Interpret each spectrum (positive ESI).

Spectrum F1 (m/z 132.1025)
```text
pk 86.0967 1000 [C5H12N+]
pk 115.9646 202
pk 132.1025 172 [C6H14NO2+ (precursor)]
pk 87.0994 143
pk 97.0083 108
pk 107.0134 60
pk 109.0201 53
pk 88.0003 40
pk 78.9969 39
```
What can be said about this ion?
[M+H]+ of C6H13NO2; a weak lead is Leucine, CC(C)CC(N)C(=O)O or something close to it. tR 479 s.
Structure candidates for C6H13NO2 [M+H]+, most likely first: 0.52 Leucine, CC(C)CC(N)C(=O)O | 0.07 Isoleucine, CCC(C)C(N)C(=O)O | 0.41 none of these

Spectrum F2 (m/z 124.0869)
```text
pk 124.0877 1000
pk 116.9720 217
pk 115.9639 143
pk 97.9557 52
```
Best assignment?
Best ion formula, uncertain: C6H10N3+. tR 479 s.

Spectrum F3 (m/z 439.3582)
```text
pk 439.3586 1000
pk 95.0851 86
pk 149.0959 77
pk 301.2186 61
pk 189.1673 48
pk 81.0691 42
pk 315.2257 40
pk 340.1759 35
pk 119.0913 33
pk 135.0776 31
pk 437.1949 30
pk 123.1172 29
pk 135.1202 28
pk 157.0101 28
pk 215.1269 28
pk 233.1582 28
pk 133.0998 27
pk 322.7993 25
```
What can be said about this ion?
The ion is C30H47O2+. tR 480 s.

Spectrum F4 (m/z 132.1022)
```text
pk 86.0966 1000 [C5H12N+]
pk 132.1028 227 [C6H14NO2+ (precursor)]
pk 88.0030 90
pk 115.9613 82
pk 89.0009 76
pk 119.0226 58
pk 109.0122 50
pk 97.0653 49 [C6H9O+]
pk 92.9463 47
pk 99.0328 47
pk 80.9936 44
pk 114.0853 44
pk 121.9682 38
pk 84.9946 35
pk 116.9715 35
pk 117.9577 34
```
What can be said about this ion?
[M+H]+ of C6H13NO2; a weak lead is Leucine, CC(C)CC(N)C(=O)O or something close to it. tR 480 s.
Structure candidates for C6H13NO2 [M+H]+, most likely first: 0.51 Leucine, CC(C)CC(N)C(=O)O | 0.06 Isoleucine, CCC(C)C(N)C(=O)O | 0.43 none of these

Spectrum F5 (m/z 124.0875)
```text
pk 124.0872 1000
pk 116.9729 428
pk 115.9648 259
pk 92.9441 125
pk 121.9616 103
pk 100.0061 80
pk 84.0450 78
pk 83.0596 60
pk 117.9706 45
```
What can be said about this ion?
Likely inorganic or metal-containing ion. tR 481 s.

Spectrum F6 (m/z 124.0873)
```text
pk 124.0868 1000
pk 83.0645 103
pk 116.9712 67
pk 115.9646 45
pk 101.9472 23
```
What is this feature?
The ion is C6H10N3+. A better scan would help confirm this. tR 483 s.

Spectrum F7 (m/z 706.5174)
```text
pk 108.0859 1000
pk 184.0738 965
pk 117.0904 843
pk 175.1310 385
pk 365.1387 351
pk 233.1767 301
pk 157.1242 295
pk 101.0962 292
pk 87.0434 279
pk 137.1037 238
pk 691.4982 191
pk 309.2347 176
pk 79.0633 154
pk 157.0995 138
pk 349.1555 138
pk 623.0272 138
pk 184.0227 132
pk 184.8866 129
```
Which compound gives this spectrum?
No annotation. tR 484 s.

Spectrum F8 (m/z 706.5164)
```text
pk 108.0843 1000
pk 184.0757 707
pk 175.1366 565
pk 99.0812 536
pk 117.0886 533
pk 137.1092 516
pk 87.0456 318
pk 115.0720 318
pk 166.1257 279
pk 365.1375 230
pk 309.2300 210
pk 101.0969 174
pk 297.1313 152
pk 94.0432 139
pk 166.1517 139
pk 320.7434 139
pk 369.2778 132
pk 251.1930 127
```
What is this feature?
Low-mass fragments fit 101.0969 C6H13O+, 99.0812 C6H11O+. tR 485 s.

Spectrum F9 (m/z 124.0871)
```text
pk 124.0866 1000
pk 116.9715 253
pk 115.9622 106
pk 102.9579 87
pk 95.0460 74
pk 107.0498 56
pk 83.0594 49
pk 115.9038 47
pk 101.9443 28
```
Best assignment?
Likely formula C6H9N3 ([M+H]+, ion C6H10N3+). tR 485 s.

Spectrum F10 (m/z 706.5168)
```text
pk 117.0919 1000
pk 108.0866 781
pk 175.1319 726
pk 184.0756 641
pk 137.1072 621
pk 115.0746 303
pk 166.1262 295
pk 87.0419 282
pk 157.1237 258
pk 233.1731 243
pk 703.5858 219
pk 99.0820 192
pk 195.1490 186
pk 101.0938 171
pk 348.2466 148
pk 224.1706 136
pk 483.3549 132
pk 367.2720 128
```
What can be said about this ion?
Low-mass fragments fit 157.1237 C9H17O2+, 137.1072 C8H13N2+, 117.0919 C6H13O2+. tR 486 s.

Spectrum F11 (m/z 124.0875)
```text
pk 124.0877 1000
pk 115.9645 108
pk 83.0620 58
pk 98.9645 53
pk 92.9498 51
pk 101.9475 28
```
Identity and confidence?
The ion is C6H10N3+. A better scan would help confirm this. tR 486 s.

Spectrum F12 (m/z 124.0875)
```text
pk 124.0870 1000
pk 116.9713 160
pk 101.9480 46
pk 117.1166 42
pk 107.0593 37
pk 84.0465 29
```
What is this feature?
Best ion formula, uncertain: C6H10N3+. tR 487 s.

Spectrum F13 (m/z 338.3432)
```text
pk 338.3438 1000 [C22H44NO+ (precursor)]
pk 83.0851 295 [C6H11+]
pk 321.3179 263 [C22H41O+]
pk 95.0852 222 [C7H11+]
pk 303.3057 208 [C22H39+]
pk 97.1013 180 [C7H13+]
pk 111.0787 141
pk 97.0635 139
pk 149.1335 130 [C11H17+]
pk 135.1187 123
pk 322.3217 113
pk 109.1000 109
pk 123.1180 107 [C9H15+]
pk 114.0906 102
pk 121.1009 97 [C9H13+]
pk 282.2802 94 [C18H36NO+]
pk 86.0616 78
pk 163.1484 77 [C12H19+]
```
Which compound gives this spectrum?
Tentatively the lipid FA 22:1 amide (C22H43NO, [M+H]+). tR 488 s.

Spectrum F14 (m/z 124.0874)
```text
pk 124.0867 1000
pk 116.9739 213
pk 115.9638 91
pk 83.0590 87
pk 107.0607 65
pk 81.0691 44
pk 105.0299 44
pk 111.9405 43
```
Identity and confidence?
The ion is C6H10N3+. A better scan would help confirm this. tR 488 s.

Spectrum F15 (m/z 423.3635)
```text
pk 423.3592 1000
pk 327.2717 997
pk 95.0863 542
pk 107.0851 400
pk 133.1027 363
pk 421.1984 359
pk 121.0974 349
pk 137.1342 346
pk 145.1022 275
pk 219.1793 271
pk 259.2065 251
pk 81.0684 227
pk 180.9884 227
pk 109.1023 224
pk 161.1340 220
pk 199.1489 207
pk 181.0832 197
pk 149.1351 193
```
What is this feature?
Low-mass fragments fit 145.1022 C11H13+, 121.0974 C4H13N2O2+, 109.1023 C8H13+, 107.0851 C8H11+, 95.0863 C7H11+. tR 489 s.

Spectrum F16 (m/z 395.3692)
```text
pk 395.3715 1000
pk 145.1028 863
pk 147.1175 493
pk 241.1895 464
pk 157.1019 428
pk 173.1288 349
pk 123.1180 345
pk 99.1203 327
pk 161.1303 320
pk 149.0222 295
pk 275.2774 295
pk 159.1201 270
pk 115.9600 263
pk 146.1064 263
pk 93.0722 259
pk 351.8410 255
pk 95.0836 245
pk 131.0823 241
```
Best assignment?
Low-mass fragments fit 157.1019 C12H13+, 147.1175 C11H15+, 123.1180 C9H15+. tR 489 s.

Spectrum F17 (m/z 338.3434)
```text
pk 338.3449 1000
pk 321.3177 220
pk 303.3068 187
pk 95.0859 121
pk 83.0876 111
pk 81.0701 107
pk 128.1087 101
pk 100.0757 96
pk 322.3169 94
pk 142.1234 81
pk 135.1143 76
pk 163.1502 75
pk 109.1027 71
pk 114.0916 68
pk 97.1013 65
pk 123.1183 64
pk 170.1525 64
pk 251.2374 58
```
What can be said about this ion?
Likely the lipid FA 22:1 amide (C22H43NO, [M+H]+). tR 490 s.

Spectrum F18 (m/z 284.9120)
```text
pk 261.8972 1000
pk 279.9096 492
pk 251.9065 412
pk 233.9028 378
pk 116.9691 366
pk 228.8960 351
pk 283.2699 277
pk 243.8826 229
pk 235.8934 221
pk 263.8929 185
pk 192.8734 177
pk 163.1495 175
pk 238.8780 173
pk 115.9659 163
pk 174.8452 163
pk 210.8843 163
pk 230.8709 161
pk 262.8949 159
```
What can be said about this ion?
Likely inorganic or metal-containing ion. tR 491 s.

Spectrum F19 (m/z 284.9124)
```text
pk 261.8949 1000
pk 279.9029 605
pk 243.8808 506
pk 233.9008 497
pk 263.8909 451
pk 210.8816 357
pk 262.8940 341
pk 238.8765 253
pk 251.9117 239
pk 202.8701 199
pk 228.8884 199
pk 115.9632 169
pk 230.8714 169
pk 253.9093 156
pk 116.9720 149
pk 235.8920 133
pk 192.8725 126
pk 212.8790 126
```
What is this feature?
Likely inorganic or metal-containing ion. tR 492 s.

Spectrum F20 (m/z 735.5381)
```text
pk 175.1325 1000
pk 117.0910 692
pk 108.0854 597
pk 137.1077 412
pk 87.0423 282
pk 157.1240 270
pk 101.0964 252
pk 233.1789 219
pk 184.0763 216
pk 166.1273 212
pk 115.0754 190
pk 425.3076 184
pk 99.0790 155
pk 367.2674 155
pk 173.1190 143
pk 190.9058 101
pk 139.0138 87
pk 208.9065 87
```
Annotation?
Low-mass fragments fit 139.0138 C5H3N2O3+, 137.1077 C8H13N2+. tR 495 s.

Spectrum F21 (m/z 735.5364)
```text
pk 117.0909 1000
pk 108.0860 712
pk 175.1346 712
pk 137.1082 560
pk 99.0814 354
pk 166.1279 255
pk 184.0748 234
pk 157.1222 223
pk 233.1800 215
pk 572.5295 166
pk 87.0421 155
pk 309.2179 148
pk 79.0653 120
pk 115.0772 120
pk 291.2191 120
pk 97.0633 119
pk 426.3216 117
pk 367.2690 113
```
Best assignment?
Low-mass fragments fit 137.1082 C8H13N2+, 99.0814 C6H11O+. tR 497 s.

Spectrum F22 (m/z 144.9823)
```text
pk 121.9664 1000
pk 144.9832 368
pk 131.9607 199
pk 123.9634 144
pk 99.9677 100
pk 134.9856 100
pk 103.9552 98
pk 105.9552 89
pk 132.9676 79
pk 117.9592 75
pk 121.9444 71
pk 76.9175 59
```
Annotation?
Likely inorganic or metal-containing ion. tR 497 s.

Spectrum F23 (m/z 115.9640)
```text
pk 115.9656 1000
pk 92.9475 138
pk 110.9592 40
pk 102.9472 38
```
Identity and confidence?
Likely inorganic or metal-containing ion. tR 497 s.

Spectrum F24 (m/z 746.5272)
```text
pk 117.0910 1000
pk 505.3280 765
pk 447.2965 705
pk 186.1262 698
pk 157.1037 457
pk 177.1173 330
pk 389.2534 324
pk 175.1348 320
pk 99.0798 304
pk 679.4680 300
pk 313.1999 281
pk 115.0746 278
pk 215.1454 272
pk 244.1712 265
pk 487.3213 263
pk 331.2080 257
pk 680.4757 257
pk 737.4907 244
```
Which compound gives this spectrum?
Best ion formula, uncertain: C36H76NO14+. The call may need more than this one scan. tR 498 s.

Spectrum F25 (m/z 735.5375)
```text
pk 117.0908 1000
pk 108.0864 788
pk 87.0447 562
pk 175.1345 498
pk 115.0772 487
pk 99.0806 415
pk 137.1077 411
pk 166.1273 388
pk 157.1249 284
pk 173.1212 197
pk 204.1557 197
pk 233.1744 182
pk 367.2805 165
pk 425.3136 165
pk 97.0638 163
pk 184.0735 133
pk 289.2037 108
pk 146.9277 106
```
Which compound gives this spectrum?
Low-mass fragments fit 137.1077 C8H13N2+, 87.0447 C4H7O2+. tR 498 s.

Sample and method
Species: Homo sapiens
Instrument: maXis
Cesarean delivery: No
Clinical group: rotavirus vaccine responder
Extract: 90% ethanol
Material: stool
Treatment: antibiotic use: <6 months
Title: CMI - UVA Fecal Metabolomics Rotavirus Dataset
Keywords: CMI, GNPS, Fecal, Metabolomics
MassIVE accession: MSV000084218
